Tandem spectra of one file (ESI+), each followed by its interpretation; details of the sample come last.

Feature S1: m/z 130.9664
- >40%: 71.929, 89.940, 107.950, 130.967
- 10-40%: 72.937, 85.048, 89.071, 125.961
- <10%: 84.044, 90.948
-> Likely inorganic or metal-containing ion. Estimated probability 0.80. Elutes at 99 s.

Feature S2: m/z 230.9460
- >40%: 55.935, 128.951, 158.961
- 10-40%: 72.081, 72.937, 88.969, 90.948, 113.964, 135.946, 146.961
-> Likely inorganic or metal-containing ion. Estimated probability 0.80. Elutes at 79 s.

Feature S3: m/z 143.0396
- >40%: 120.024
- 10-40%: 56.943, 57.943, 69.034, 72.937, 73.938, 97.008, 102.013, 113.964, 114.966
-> By mass alone: 69.034 C4H5O+. Elutes at 76 s.

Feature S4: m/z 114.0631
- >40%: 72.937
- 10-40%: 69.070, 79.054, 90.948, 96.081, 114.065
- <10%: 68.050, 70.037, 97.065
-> The ion is C6H9O2+. What was isolated is the M+1 isotope of that ion. Elutes at 91 s.

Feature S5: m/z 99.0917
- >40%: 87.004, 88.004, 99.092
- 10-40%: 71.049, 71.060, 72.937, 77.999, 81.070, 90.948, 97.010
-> Ion C5H11N2+, likely [M+H]+ of C5H10N2; structure open. Elutes at 111 s.

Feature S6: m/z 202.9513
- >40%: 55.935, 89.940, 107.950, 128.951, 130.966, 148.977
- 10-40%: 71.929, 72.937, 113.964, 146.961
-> Likely inorganic or metal-containing ion. Estimated probability 0.80. Elutes at 99 s.

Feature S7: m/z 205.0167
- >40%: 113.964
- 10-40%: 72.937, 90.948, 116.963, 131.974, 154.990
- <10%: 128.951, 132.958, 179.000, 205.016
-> Likely inorganic or metal-containing ion. Estimated probability 0.80. Elutes at 67 s.

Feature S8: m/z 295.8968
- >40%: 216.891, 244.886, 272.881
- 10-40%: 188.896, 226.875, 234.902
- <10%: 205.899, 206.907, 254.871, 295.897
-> Likely inorganic or metal-containing ion. Estimated probability 0.80. Elutes at 94 s.

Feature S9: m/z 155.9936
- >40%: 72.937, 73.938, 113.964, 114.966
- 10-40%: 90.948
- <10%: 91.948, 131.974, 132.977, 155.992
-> Likely inorganic or metal-containing ion. Estimated probability 0.80. Elutes at 68 s.

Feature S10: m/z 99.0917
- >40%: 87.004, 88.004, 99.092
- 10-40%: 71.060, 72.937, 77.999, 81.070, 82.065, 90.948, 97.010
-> Ion C5H11N2+, likely [M+H]+ of C5H10N2; structure open. Elutes at 89 s.

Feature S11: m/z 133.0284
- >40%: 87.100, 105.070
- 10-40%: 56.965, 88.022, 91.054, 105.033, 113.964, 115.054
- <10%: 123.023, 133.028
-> Ion formula probably C8H5O2+. Possibly formed in the source. Elutes at 97 s.

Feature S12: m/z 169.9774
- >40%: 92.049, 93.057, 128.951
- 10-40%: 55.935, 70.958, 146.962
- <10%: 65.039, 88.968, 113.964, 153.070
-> Reads as iron adduct ion (FeC4H6N2O2+). Estimated probability 0.97. Elutes at 74 s.

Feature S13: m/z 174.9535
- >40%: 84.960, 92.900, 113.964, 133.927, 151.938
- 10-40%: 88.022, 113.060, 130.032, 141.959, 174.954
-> Likely inorganic or metal-containing ion. Estimated probability 0.80. Elutes at 76 s.

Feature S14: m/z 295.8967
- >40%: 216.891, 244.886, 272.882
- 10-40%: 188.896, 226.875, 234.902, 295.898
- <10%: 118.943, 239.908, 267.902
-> Likely inorganic or metal-containing ion. Estimated probability 0.80. Elutes at 69 s.

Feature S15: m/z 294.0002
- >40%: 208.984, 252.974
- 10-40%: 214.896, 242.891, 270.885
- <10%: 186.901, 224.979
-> Likely inorganic or metal-containing ion. Estimated probability 0.80. Elutes at 82 s.

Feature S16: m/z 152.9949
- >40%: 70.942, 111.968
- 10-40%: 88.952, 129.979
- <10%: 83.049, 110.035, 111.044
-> Ion formula probably C5H6KO3+. Another ion of the same compound would help confirm this. Much of the strong signal is not assigned to this ion. Elutes at 76 s.

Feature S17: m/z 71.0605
- >40%: 54.034 [C3H4N+ (NH3 lost)], 71.060 [precursor]
-> [M+H]+ of C3H6N2, probably Aminopropionitrile, N#CCCN. Estimated probability 0.80. Elutes at 121 s.
Ranked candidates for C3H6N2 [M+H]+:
- Aminopropionitrile, N#CCCN: 0.80
- other: 0.20

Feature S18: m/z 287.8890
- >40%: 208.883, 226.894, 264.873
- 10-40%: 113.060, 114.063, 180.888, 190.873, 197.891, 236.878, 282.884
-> Likely inorganic or metal-containing ion. Estimated probability 0.80. Elutes at 70 s.

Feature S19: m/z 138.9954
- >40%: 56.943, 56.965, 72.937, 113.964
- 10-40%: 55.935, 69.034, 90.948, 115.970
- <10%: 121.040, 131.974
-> Likely inorganic or metal-containing ion. Estimated probability 0.80. Elutes at 67 s.

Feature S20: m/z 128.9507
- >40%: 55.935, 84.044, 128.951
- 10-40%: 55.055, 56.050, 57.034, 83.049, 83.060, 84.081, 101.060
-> No confident match or formula. Elutes at 98 s.

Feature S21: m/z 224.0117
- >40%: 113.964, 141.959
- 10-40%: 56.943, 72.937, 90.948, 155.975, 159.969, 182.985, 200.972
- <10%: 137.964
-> Likely inorganic or metal-containing ion. Estimated probability 0.80. Elutes at 67 s.

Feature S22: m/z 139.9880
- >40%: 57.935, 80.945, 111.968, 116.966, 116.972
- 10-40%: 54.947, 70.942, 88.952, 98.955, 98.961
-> Likely inorganic or metal-containing ion. Estimated probability 0.80. Elutes at 70 s.

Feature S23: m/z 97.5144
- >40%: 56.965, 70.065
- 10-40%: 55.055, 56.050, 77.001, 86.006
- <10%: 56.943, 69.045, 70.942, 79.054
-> Unassigned. Elutes at 86 s.

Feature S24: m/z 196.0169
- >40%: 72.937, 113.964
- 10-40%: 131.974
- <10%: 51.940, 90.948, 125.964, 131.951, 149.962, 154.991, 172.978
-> Likely inorganic or metal-containing ion. Estimated probability 0.80. Elutes at 68 s.

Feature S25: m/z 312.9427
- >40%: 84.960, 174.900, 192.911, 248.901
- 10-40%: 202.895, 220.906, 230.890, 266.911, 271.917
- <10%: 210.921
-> Likely inorganic or metal-containing ion. Estimated probability 0.80. Elutes at 67 s.

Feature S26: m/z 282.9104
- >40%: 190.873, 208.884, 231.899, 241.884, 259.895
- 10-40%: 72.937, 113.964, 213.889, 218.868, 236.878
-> Likely inorganic or metal-containing ion. Estimated probability 0.80. Elutes at 72 s.

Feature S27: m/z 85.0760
- >40%: 85.076 [precursor]
- 10-40%: 57.045 [C2H5N2+ (C2H4 lost)]
- <10%: 56.050 [C3H6N+ (CH3N lost)], 56.965, 57.034, 57.053, 57.070, 67.054, 68.050 [C4H6N+ (NH3 lost)], 71.952
-> Ion C4H9N2+, likely [M+H]+ of C4H8N2; structure open. Estimated probability 0.86. Elutes at 111 s.

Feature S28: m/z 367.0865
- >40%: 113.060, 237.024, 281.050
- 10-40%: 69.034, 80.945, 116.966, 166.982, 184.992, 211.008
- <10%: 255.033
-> By mass alone: 113.060 C6H9O2+, 69.034 C4H5O+. Elutes at 90 s.

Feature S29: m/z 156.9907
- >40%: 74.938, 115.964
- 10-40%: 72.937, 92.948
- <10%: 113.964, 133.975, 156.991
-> Likely inorganic or metal-containing ion. Estimated probability 0.80. Elutes at 64 s.

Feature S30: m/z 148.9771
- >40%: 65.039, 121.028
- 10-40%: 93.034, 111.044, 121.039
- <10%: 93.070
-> Unassigned. Elutes at 115 s.

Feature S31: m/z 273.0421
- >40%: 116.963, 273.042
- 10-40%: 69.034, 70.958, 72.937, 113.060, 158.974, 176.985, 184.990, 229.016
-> Reads as iron adduct ion (FeC10H17O5+). Estimated probability 0.85. Elutes at 65 s.

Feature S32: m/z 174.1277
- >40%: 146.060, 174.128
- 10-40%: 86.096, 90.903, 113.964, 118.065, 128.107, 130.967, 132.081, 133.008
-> Ion C12H16N+, likely [M+H]+ of C12H15N; structure open. Elutes at 118 s.

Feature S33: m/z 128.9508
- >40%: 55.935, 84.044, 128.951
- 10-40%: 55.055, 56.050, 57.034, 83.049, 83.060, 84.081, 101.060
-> Not annotated. Elutes at 78 s.

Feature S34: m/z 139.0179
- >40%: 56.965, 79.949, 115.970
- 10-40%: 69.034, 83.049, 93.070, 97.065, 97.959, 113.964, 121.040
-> Likely inorganic or metal-containing ion. This scan alone may not settle the call. Estimated probability 0.78. Elutes at 81 s.

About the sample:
Instrument: Q Exactive
Run type: blank
Method: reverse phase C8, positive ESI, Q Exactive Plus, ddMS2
Study: Mice GIMap Large-Intestine Positive
